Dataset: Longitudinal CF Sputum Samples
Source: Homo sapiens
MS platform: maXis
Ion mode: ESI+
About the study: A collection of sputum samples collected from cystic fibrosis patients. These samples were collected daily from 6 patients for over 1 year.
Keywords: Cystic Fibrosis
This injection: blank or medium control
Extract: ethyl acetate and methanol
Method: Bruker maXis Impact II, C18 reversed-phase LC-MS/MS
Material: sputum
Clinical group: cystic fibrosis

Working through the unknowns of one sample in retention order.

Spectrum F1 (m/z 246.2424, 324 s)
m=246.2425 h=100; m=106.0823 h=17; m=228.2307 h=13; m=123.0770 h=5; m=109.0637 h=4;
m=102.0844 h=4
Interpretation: Ion formula C14H32NO2+; adduct and structure open.

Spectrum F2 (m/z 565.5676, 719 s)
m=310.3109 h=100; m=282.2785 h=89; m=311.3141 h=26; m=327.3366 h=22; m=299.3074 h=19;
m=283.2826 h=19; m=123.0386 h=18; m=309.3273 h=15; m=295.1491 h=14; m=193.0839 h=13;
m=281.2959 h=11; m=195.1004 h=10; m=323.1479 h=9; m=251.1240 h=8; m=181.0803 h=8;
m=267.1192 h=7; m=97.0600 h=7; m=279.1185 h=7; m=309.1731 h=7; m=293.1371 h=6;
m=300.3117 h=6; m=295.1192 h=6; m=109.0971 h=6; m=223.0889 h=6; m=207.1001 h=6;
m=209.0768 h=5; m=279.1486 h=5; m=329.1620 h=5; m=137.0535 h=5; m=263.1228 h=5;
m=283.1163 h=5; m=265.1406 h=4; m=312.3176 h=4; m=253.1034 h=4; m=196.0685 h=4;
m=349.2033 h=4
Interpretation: Tentatively N-[2-(hexadecanoylamino)ethyl]octadecanamide, CCCCCCCCCCCCCCCCCC(=O)NCCNC(=O)CCCCCCCCCCCCCCC or a related isomer (C36H72N2O2, [M+H]+).
Ranked candidates for C36H72N2O2 [M+H]+: N-[2-(hexadecanoylamino)ethyl]octadecanamide, CCCCCCCCCCCCCCCCCC(=O)NCCNC(=O)CCCCCCCCCCCCCCC 0.40; not listed 0.60
Peak formulas, by exact mass: 281.2959 C18H37N2+; 282.2785 C18H36NO+; 299.3074 C18H39N2O+; 309.3273 C20H41N2+; 310.3109 C20H40NO+; 327.3366 C20H43N2O+

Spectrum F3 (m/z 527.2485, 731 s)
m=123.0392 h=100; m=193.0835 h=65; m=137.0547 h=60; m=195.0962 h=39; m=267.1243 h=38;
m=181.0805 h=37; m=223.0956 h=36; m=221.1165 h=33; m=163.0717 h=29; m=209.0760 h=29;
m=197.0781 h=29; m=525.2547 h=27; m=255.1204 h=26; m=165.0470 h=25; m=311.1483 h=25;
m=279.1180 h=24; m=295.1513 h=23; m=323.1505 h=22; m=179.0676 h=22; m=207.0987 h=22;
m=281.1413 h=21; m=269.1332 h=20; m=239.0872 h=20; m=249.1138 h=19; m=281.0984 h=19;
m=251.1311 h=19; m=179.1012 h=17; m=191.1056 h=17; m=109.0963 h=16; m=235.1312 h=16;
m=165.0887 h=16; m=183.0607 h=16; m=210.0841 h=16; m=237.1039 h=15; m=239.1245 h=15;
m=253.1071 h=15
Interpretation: Ranked ion formulas (unconfirmed): C23H41N2NaO8P+ (score 0.08, explains 96%).

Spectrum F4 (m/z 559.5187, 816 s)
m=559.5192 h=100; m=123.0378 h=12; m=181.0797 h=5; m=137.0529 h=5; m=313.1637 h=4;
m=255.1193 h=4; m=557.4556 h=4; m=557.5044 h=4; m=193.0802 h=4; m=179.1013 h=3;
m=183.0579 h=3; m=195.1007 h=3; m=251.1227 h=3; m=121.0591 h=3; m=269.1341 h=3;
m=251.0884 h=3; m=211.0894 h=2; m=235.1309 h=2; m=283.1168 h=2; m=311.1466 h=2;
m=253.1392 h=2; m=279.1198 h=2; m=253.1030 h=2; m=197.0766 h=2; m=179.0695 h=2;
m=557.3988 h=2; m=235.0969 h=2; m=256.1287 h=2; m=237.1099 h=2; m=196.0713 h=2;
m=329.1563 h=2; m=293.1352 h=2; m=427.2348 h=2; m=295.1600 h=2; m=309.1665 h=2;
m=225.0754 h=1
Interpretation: Ion formula probably C34H68N2NaO2+. Another ion of the same compound would help confirm this.

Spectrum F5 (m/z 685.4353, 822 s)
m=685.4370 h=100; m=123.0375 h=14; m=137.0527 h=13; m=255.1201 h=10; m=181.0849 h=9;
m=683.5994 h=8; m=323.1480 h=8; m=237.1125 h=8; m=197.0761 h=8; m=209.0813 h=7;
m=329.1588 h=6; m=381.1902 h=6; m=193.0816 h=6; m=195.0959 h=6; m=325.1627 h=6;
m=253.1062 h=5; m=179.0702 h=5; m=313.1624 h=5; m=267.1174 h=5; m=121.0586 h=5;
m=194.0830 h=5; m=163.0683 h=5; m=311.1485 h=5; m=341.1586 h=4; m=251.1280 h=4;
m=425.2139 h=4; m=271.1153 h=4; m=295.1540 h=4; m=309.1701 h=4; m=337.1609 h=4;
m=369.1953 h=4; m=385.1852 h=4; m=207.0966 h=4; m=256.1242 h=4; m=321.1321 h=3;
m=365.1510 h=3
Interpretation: Ion formula C42H63NaO4P+; adduct and structure open. Another ion of the same compound would help confirm this.

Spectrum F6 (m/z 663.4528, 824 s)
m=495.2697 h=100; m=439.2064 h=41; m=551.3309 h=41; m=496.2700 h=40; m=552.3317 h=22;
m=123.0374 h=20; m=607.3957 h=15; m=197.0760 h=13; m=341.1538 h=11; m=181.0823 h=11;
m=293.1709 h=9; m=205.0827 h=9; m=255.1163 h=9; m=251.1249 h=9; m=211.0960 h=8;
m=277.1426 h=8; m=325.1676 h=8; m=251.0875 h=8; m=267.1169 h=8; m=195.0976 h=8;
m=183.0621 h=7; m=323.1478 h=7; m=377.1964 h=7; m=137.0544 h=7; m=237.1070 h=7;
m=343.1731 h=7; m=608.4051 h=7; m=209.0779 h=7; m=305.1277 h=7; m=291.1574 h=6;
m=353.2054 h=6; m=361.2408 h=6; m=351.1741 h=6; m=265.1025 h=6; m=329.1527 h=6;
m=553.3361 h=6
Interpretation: Ion formula C42H64O4P+; adduct and structure open. A better scan would help confirm this.
